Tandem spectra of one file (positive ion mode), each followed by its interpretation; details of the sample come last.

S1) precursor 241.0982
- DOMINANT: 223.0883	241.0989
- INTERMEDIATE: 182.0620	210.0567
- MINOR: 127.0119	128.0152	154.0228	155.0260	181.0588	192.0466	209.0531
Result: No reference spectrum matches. No confident formula. Mass differences fit H2O to 223.0883, CH5N to 210.0567. Retention time: 6.5 min.

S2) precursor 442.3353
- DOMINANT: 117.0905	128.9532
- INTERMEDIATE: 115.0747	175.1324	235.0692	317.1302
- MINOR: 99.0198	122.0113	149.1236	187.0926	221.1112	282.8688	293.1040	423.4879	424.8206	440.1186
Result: [M+NH4]+ of C21H44O8; a weak lead is PPG (7), CC(O)COC(C)COC(C)COC(C)COC(C)COC(C)COC(C)CO or something close to it. This scan alone may not settle the call. Estimated probability 0.66. Retention time: 5.9 min.
Ranked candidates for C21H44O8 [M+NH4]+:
- 28% PPG (7), CC(O)COC(C)COC(C)COC(C)COC(C)COC(C)COC(C)CO
- 72% other
Fragment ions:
- m/z 175.1324 C9H19O3+
- m/z 117.0905 C6H13O2+
- m/z 115.0747 C6H11O2+

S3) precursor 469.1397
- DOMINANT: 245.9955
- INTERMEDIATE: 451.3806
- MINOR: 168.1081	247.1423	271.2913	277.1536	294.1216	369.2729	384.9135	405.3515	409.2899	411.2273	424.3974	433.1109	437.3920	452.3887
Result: [2M+Na]+ of C12H14ClNO, probably Norketamine, NC1(c2ccccc2Cl)CCCCC1=O. Another ion of the same compound would help confirm this. Estimated probability 0.75. Retention time: 6.0 min.

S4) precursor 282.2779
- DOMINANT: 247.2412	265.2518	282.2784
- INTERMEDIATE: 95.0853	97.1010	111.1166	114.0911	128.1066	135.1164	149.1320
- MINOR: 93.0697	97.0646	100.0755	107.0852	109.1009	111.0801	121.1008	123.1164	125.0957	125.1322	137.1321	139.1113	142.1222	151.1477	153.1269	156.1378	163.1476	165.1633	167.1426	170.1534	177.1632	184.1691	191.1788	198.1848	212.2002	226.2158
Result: Tentatively the lipid FA 18:1 amide (C18H35NO, [M+H]+). Estimated probability 0.50. Retention time: 5.6 min.
Fragment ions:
- m/z 282.2784 precursor
- m/z 265.2518 C18H33O+
- m/z 247.2412 C18H31+
- m/z 226.2158 C14H28NO+
- m/z 212.2002 C13H26NO+
- m/z 198.1848 C12H24NO+
- m/z 184.1691 C11H22NO+
- m/z 170.1534 C10H20NO+
- m/z 167.1426 C11H19O+
- m/z 165.1633 C12H21+
- m/z 156.1378 C9H18NO+
- m/z 153.1269 C10H17O+
- m/z 151.1477 C11H19+
- m/z 149.1320 C11H17+
- m/z 142.1222 C8H16NO+
- m/z 139.1113 C9H15O+
- m/z 137.1321 C10H17+
- m/z 135.1164 C10H15+
- m/z 128.1066 C7H14NO+
- m/z 125.1322 C9H17+
- m/z 125.0957 C8H13O+
- m/z 123.1164 C9H15+
- m/z 121.1008 C9H13+
- m/z 114.0911 C6H12NO+
- m/z 111.1166 C8H15+
- m/z 111.0801 C7H11O+
- m/z 109.1009 C8H13+
- m/z 107.0852 C8H11+
- m/z 100.0755 C5H10NO+
- m/z 97.1010 C7H13+
- m/z 97.0646 C6H9O+
- m/z 95.0853 C7H11+
- m/z 93.0697 C7H9+

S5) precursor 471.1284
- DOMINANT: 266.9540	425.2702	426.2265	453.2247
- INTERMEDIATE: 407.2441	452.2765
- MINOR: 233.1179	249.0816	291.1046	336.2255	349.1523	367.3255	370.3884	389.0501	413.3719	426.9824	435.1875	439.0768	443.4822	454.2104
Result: Likely siloxane background ion. This scan alone may not settle the call. Estimated probability 0.93. Retention time: 6.2 min.

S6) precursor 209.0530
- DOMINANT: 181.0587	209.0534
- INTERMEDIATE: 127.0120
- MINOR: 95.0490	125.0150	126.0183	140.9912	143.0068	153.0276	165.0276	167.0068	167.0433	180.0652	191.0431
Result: Tentative composition C12H12ClO+. The selected precursor is its M+2 isotope peak. Retention time: 6.6 min.

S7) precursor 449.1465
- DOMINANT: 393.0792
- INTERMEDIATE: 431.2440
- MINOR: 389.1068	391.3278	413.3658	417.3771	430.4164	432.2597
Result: Tentative composition C19H31O8P2+. This scan alone may not settle the call. Some main peaks are unassigned, so the spectrum may be mixed. Retention time: 6.3 min.

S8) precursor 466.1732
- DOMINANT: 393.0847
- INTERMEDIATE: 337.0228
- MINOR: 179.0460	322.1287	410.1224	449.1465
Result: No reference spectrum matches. No confident formula. Retention time: 6.1 min.

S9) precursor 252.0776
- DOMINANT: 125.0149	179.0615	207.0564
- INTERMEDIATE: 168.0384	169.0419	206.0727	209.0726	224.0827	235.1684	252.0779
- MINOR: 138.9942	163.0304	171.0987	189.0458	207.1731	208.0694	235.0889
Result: Likely formula C13H14ClNO2 ([M+H]+, ion C13H15ClNO2+). Estimated probability 0.86. Retention time: 5.7 min.
Ranked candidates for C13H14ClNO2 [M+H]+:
- 20% N-[(1S)-1-(2-chlorophenyl)-2-oxocyclohexyl]formamide, O=CNC1(c2ccccc2Cl)CCCCC1=O (in silico)
- 80% other
Fragment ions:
- m/z 252.0779 precursor
- m/z 224.0827 C12H15ClNO+
- m/z 209.0726 C12H14ClO+
- m/z 207.0564 C12H12ClO+
- m/z 206.0727 C12H13ClN+
- m/z 189.0458 C12H10Cl+
- m/z 179.0615 C11H12Cl+
- m/z 169.0419 C9H10ClO+
- m/z 125.0149 C7H6Cl+

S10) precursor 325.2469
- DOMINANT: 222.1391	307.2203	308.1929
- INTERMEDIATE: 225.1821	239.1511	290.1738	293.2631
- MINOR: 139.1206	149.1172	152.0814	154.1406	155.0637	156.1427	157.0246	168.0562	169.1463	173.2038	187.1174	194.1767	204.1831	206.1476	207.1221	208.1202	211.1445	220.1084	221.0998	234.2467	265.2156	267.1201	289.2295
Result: The ion is C18H33N2O3+. This scan alone may not settle the call. Some main peaks are unassigned, so the spectrum may be mixed. Retention time: 6.3 min.

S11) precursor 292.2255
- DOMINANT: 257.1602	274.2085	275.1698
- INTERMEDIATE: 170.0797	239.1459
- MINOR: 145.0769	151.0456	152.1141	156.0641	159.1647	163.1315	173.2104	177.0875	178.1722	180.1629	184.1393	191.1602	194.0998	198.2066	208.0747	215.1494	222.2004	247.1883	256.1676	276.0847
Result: Tentative composition C18H30NO2+. Some main peaks are unassigned, so the spectrum may be mixed. Retention time: 6.1 min.

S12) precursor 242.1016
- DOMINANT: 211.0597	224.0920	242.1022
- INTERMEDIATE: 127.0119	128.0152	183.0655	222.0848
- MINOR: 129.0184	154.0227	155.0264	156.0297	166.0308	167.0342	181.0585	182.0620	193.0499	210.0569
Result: Tentative composition C11H16NO5+. This scan alone may not settle the call. Estimated probability 0.70. Retention time: 6.4 min.
Fragment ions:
- m/z 242.1022 precursor
- m/z 224.0920 C11H14NO4+
- m/z 211.0597 C10H11O5+
- m/z 193.0499 C10H9O4+
- m/z 183.0655 C9H11O4+

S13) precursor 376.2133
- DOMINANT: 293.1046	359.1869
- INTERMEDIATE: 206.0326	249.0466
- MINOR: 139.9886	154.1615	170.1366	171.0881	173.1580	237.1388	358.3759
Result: Tentative composition C21H31ClN3O+. This scan alone may not settle the call. Some main peaks are unassigned, so the spectrum may be mixed. Retention time: 5.6 min.

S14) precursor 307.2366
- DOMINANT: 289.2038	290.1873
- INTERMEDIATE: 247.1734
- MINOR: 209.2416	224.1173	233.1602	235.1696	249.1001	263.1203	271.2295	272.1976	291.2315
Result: The ion is C18H31N2O2+. This scan alone may not settle the call. Estimated probability 0.98. Retention time: 5.9 min.
Fragment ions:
- m/z 289.2038 C18H27NO2+•
- m/z 235.1696 C15H23O2+

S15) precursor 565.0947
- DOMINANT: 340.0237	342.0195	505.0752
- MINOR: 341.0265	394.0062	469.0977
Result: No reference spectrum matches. No confident formula. Mass differences fit C2H4O2 to 505.0752. Retention time: 6.0 min.

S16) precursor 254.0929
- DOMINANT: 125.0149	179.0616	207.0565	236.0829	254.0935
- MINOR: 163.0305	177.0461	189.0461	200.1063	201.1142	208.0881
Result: Tentatively 2-(2-chlorophenyl)-2-[hydroxy(methyl)amino]cyclohexan-1-one, CN(O)C1(c2ccccc2Cl)CCCCC1=O (C13H16ClNO2, [M+H]+). Likely class: Benzene and substituted derivatives. Estimated probability 0.56. Retention time: 6.3 min.
Ranked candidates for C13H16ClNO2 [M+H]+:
- 56% 2-(2-chlorophenyl)-2-[hydroxy(methyl)amino]cyclohexan-1-one, CN(O)C1(c2ccccc2Cl)CCCCC1=O
- 14% Cyclohexanone, 2-(2-chlorophenyl)-6-hydroxy-2-(methylamino), CNC1(c2ccccc2Cl)CCCC(O)C1=O
- 30% other
Fragment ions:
- m/z 254.0935 precursor
- m/z 236.0829 C13H15ClNO+
- m/z 207.0565 C12H12ClO+
- m/z 200.1063 C13H14NO+
- m/z 179.0616 C11H12Cl+
- m/z 177.0461 C11H10Cl+
- m/z 125.0149 C7H6Cl+

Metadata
Source: Mus musculus
MS platform: LTQ Orbitrap Velos
Time: 2 days
Extract: MPLEx chloroform/methanol, lipid phase
Treatment: mock (PBS)
Material: brain cortex
Method: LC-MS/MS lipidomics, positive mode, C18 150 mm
Strain: C57BL/6J
Study: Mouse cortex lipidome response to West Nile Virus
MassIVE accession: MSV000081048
